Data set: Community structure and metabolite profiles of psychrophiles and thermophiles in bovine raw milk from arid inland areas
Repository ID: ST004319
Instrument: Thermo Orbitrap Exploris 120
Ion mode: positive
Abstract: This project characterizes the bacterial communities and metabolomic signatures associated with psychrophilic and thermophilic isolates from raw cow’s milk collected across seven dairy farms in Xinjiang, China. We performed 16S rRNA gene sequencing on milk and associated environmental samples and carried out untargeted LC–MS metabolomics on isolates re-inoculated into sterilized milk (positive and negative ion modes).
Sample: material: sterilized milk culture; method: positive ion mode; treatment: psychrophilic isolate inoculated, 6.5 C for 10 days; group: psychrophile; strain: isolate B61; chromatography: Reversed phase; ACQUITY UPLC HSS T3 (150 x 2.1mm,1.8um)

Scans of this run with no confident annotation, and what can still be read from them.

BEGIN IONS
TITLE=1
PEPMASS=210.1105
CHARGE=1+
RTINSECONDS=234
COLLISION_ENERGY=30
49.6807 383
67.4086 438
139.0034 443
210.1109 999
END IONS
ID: Ion formula C9H17NNaO3+; adduct and structure open. Another ion of the same compound would help confirm this. Much of the strong signal is not assigned to this ion.

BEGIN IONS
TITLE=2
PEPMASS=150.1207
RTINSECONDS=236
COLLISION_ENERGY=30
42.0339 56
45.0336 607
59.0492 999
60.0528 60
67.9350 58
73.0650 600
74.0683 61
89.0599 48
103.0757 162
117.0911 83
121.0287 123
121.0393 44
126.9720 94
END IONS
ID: Likely formula C7H16O3 ([M+H]+, ion C7H17O3+). Class: Organooxygen compounds. What was isolated is the M+1 isotope of that ion.

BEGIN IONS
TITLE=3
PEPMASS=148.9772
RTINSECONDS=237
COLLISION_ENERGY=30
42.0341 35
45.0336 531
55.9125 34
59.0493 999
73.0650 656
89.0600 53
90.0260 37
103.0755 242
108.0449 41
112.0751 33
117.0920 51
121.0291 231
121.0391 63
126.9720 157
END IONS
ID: No confident formula. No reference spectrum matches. The spectrum may be mixed.

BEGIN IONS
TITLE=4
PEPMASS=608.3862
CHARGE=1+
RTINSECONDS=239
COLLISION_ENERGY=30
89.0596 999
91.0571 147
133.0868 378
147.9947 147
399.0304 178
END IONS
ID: Likely HO-PEG13-OH, OCCOCCOCCOCCOCCOCCOCCOCCOCCOCCOCCOCCOCCO (C26H54O14, [M+NH4]+). Class: Organooxygen compounds.
Annotated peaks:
- 133.0868 = C6H13O3+
- 89.0596 = C4H9O2+
Possible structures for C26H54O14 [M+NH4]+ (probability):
- HO-PEG13-OH, OCCOCCOCCOCCOCCOCCOCCOCCOCCOCCOCCOCCOCCO, p=0.89
- not listed, p=0.11

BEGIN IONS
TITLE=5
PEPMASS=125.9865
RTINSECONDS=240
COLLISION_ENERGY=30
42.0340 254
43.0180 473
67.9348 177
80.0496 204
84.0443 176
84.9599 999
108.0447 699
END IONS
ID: Likely inorganic or metal-containing ion.

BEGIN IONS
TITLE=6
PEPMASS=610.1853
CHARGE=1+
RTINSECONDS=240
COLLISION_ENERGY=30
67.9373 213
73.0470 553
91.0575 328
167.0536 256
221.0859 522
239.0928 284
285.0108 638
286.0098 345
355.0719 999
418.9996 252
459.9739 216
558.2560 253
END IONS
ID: Likely siloxane background ion. This scan alone may not settle the call.

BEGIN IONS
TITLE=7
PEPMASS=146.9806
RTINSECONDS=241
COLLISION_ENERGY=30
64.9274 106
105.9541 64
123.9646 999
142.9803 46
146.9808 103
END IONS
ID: Reads as magnesium adduct ion (MgC2H4N2O2Cl+).

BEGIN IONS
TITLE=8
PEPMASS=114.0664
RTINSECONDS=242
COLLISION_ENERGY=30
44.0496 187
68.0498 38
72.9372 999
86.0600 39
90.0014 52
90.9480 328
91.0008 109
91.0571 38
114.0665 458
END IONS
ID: Best ion formula, uncertain: C4H8N3O+. This spectrum alone may not be enough to confirm it. The spectrum may be mixed.

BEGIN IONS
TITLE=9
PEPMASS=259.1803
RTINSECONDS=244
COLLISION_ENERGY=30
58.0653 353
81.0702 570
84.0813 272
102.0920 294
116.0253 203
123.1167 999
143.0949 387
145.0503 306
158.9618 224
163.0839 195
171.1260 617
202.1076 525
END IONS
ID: Best ion formula, uncertain: C16H23N2O+. Another ion of the same compound would help confirm this. The spectrum may be mixed.
Annotated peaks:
- 123.1167 = C9H15+
- 102.0920 = C5H12NO+
- 84.0813 = C5H10N+
- 81.0702 = C6H9+
- 58.0653 = C3H8N+

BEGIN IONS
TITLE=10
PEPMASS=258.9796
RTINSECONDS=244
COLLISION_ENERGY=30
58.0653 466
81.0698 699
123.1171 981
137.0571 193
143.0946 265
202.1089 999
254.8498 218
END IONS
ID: By mass alone: 58.0653 C3H8N+. No confident formula. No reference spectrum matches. The spectrum may be mixed.

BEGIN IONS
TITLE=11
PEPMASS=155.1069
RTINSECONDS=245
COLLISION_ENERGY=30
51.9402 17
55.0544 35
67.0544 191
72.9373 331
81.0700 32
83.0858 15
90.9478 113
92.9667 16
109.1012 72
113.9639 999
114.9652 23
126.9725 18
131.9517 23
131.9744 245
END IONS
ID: Likely formula C9H14O2 ([M+H]+, ion C9H15O2+). Much of the strong signal is not assigned to this ion. The spectrum may be mixed.

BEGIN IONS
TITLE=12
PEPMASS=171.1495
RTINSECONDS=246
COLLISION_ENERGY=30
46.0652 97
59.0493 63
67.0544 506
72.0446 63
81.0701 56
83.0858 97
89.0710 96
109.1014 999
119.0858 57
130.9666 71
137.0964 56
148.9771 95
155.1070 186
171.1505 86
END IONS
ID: Likely formula C9H18N2O ([M+H]+, ion C9H19N2O+).
Annotated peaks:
- 171.1505 = C9H19N2O+ (precursor)
- 109.1014 = C8H13+ (CH6N2O lost)
- 89.0710 = C3H9N2O+ (C6H10 lost)
- 83.0858 = C6H11+ (C3H8N2O lost)
- 81.0701 = C6H9+ (C3H10N2O lost)
- 72.0446 = C3H6NO+ (C6H13N lost)
- 67.0544 = C5H7+
- 59.0493 = C3H7O+
- 46.0652 = C2H8N+

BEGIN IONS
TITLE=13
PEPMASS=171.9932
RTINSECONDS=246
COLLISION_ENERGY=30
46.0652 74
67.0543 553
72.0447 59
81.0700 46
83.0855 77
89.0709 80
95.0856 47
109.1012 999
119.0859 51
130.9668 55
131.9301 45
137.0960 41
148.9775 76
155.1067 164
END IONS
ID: Likely inorganic or metal-containing ion. This scan alone may not settle the call. The spectrum may be mixed.

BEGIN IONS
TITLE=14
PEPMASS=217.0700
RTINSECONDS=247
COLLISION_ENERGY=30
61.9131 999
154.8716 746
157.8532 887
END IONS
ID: Ion formula C8H10N4NaO2+; adduct and structure open. Another ion of the same compound would help confirm this. Much of the strong signal is not assigned to this ion. The spectrum may be mixed.

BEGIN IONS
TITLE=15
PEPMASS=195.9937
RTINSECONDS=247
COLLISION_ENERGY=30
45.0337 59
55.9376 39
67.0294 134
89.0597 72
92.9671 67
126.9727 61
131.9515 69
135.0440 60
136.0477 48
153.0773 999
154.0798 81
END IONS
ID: No confident formula. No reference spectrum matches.

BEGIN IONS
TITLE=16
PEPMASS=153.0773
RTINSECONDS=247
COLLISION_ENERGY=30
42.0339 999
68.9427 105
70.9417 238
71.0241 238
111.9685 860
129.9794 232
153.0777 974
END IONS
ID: Ion formula C6H9N4O+; adduct and structure open. Possibly formed in the source.

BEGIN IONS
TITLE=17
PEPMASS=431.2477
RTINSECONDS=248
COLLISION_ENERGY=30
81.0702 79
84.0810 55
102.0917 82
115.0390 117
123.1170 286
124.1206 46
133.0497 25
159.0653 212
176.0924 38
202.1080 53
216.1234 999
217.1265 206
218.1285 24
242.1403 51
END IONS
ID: Likely COC(=O)CCC(=O)OCCN1C(C)(C)CC(OC(=O)CCC(=O)OC)CC1(C)C (C21H35NO8, [M+H]+). What was isolated is the M+1 isotope of that ion.

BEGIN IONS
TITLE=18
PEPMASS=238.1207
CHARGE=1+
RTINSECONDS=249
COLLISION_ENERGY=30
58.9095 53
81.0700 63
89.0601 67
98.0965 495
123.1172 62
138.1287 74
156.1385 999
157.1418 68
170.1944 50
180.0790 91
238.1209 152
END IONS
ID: Ranked ion formulas (unconfirmed): C9H21NO4P+ (74% of fragment height). Assuming C9H21NO4P+: assigned ions: 180.0790 C6H15NO3P+, 156.1385 C9H18NO+, 138.1287 C9H16N+, 123.1172 C9H15+, 98.0965 C6H12N+, 81.0700 C6H9+. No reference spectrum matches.

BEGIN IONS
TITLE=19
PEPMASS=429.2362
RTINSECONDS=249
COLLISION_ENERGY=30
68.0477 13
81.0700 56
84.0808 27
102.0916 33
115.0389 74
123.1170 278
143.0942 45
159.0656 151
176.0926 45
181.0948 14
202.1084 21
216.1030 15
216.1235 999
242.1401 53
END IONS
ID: By mass alone: 159.0656 C7H11O4+, 123.1170 C9H15+, 115.0389 C5H7O3+, 81.0700 C6H9+. No confident formula. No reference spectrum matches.

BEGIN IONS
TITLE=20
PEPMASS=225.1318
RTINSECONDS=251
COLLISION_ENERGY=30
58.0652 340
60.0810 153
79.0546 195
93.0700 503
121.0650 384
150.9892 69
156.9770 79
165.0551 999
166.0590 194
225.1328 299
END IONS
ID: Ion formula C12H18NO3+; adduct and structure open. What was isolated is the M+1 isotope of that ion. The spectrum may be mixed.

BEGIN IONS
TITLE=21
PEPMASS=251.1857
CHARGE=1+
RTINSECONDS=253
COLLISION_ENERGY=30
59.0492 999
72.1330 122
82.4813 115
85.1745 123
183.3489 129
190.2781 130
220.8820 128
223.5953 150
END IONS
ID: Ion formula C12H27O5+; adduct and structure open. This scan alone may not settle the call.
Annotated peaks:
- 59.0492 = C3H7O+
Possible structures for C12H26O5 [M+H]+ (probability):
- Tetrapropylene glycol, CC(O)COC(C)COC(C)COC(C)CO, p=0.30
- CC(O)COC(C)COCC(C)OCC(C)O, p=0.03
- not listed, p=0.67

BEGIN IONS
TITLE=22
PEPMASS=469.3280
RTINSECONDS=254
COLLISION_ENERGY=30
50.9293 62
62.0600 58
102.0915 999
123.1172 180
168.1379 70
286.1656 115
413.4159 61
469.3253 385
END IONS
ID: Best ion formula, uncertain: C25H45N2O6+.
Annotated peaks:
- 469.3253 = C25H45N2O6+ (precursor)
- 286.1656 = C14H24NO5+
- 168.1379 = C10H18NO+
- 123.1172 = C9H15+
- 102.0915 = C5H12NO+
- 62.0600 = C2H8NO+

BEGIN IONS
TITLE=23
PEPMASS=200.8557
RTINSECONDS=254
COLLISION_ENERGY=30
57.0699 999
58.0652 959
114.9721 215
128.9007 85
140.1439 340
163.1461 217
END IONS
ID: No confident formula. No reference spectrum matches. The spectrum may be mixed.

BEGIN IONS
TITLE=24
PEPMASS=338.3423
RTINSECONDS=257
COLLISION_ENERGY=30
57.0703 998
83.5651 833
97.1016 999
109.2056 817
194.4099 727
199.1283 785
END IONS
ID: Ion formula C22H44NO+; adduct and structure open. Much of the strong signal is not assigned to this ion.

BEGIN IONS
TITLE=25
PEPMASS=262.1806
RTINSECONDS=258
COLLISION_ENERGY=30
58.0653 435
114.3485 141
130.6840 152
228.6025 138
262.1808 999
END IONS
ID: Ion formula C16H24NO2+; adduct and structure open. This scan alone may not settle the call.
Annotated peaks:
- 262.1808 = C16H24NO2+ (precursor)
- 58.0653 = C3H8N+
Possible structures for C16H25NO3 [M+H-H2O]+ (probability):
- Axomadol, COc1cccc(C2(O)CC(O)CCC2CN(C)C)c1, p=0.30
- not listed, p=0.70

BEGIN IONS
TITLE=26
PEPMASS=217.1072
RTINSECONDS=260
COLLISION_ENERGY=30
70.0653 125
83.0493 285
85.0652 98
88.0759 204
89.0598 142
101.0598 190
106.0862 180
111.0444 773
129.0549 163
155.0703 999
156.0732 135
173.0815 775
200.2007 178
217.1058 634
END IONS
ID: By mass alone: 173.0815 C8H13O4+, 155.0703 C8H11O3+, 129.0549 C6H9O3+, 111.0444 C6H7O2+, 106.0862 C4H12NO2+, 101.0598 C5H9O2+, 89.0598 C4H9O2+, 88.0759 C4H10NO+, 85.0652 C5H9O+, 83.0493 C5H7O+, 70.0653 C4H8N+. No confident formula. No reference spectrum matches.

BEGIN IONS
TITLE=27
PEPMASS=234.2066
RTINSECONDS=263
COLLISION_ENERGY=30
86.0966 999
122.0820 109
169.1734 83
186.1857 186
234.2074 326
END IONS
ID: Likely formula C12H27NO3 ([M+H]+, ion C12H28NO3+).
Annotated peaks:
- 234.2074 = C12H28NO3+ (precursor)
- 186.1857 = C11H24NO+ (CH4O2 lost)
- 122.0820 = C4H12NO3+
- 86.0966 = C5H12N+

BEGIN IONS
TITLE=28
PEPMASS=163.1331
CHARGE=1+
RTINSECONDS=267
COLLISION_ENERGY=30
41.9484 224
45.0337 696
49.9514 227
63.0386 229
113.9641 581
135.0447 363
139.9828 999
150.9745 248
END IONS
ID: Best ion formula, uncertain: C8H19O3+. This scan alone may not settle the call. Much of the strong signal is not assigned to this ion.

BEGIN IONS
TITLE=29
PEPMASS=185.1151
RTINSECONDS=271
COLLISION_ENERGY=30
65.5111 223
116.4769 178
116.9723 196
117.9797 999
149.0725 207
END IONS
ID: Best ion formula, uncertain: C8H18NaO3+. Another ion of the same compound would help confirm this. Much of the strong signal is not assigned to this ion. The spectrum may be mixed.
